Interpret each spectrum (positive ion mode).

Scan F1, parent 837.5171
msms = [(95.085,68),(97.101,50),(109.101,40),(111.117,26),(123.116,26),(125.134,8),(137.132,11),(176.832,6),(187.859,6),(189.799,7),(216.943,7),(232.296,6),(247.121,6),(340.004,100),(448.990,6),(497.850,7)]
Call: By mass alone: 137.132 C10H17+, 123.116 C9H15+, 111.117 C8H15+, 109.101 C8H13+, 97.101 C7H13+, 95.085 C7H11+. RT = 4141 s

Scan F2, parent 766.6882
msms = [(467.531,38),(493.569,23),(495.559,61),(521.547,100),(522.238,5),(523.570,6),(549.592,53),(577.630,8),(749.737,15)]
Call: Ion formula C47H92NO6+; adduct and structure open. This scan alone may not settle the call. RT = 4137 s

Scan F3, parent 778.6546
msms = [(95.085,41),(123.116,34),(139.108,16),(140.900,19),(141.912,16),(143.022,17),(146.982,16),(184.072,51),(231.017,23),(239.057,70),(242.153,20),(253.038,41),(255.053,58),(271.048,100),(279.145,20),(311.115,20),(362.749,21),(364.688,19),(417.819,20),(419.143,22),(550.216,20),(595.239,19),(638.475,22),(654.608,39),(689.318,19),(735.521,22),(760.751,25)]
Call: By mass alone: 123.116 C9H15+, 95.085 C7H11+. RT = 4092 s

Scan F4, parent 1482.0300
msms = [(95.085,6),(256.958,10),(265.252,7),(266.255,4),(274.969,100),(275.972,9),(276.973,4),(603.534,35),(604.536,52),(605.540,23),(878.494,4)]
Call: Ion formula probably C81H150NaO17P2+. The selected precursor is its M+2 isotope peak. Estimated probability 0.73. RT = 4081 s

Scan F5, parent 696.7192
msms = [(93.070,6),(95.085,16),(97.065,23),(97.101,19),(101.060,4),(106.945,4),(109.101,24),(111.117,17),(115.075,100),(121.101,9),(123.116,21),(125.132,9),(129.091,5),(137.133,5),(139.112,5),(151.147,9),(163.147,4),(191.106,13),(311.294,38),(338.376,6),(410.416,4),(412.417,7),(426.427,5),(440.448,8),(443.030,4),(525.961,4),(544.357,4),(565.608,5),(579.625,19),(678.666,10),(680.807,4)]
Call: Candidate ion formulas, none certain: C45H94NO3+ (score 0.58, explains 80%). Under C45H94NO3+: fragments: 338.376 C23H48N+, 311.294 C20H39O2+, 163.147 C12H19+, 151.147 C11H19+, 139.112 C9H15O+, 137.133 C10H17+, 129.091 C7H13O2+, 125.132 C9H17+, 123.116 C9H15+, 121.101 C9H13+, 115.075 C6H11O2+, 111.117 C8H15+, 109.101 C8H13+, 101.060 C5H9O2+, 97.101 C7H13+, 97.065 C6H9O+, 95.085 C7H11+, 93.070 C7H9+. RT = 4131 s

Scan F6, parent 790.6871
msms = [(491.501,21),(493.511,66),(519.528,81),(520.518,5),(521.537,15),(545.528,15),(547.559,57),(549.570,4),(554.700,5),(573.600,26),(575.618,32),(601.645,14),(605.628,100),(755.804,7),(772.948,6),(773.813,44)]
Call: Ion formula C49H92NO6+; adduct and structure open. This scan alone may not settle the call. Much of the strong signal is not assigned to this ion. RT = 4099 s

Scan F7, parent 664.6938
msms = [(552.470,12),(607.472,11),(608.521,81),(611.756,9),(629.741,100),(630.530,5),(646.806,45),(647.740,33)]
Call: Ion formula C44H90NO2+; adduct and structure open. This scan alone may not settle the call. Much of the strong signal is not assigned to this ion. RT = 4125 s

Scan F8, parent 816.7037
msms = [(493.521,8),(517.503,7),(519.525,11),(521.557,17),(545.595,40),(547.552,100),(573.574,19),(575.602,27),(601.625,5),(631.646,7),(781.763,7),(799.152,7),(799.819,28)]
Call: Ion formula probably C51H94NO6+. RT = 4128 s

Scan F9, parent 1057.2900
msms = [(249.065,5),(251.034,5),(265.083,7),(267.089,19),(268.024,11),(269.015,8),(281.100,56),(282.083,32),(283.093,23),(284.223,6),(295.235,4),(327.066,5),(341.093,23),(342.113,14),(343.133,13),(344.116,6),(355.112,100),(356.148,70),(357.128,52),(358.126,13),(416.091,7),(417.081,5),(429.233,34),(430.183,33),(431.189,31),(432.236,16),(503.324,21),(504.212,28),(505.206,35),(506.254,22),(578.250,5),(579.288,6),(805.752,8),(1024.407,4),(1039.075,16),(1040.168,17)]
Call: Likely siloxane background ion. This scan alone may not settle the call. Estimated probability 0.93. RT = 4120 s

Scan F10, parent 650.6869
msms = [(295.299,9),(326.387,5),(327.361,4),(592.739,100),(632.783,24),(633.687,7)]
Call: Likely inorganic or metal-containing ion. Estimated probability 0.65. RT = 4121 s

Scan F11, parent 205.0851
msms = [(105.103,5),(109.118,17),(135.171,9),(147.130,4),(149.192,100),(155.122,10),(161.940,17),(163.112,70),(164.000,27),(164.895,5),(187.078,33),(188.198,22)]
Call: Ion formula C12H13O3+; adduct and structure open. This scan alone may not settle the call. Much of the strong signal is not assigned to this ion. RT = 4086 s

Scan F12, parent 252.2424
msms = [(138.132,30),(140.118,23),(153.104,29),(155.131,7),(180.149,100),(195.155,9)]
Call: Ion C15H30N3+, likely [M+H]+ of C15H29N3; structure open. This scan alone may not settle the call. Estimated probability 0.91. RT = 4107 s.
Annotated peaks: 140.118 C7H14N3+ | 180.149 C10H18N3+ (C5H12 lost)

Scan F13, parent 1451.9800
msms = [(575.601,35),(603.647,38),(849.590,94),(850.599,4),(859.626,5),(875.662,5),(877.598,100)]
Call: Ion formula probably C79H146NaO17P2+. This scan alone may not settle the call. Much of the strong signal is not assigned to this ion. RT = 4053 s

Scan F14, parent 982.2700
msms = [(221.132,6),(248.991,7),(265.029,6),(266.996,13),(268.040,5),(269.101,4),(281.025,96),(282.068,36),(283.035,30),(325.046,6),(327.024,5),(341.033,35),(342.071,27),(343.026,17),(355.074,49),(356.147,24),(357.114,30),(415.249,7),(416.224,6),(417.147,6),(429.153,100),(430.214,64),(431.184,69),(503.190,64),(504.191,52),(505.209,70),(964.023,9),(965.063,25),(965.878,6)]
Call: Likely siloxane background ion. This scan alone may not settle the call. Estimated probability 0.93. RT = 4070 s

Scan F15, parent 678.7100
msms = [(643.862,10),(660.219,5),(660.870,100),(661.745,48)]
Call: Likely inorganic or metal-containing ion. Estimated probability 0.65. RT = 4135 s

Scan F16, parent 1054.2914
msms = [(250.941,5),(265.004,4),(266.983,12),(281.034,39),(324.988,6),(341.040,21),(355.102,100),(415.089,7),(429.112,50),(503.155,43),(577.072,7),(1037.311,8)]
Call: Likely siloxane background ion. This scan alone may not settle the call. Estimated probability 0.93. RT = 4117 s

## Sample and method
Organism or sample type: Homo sapiens
Acquired on: LTQ Orbitrap Velos
Method: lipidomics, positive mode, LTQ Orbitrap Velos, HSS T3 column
Material: primary human airway epithelial cells
Time: 48 h
Treatment: mock infection
Extract: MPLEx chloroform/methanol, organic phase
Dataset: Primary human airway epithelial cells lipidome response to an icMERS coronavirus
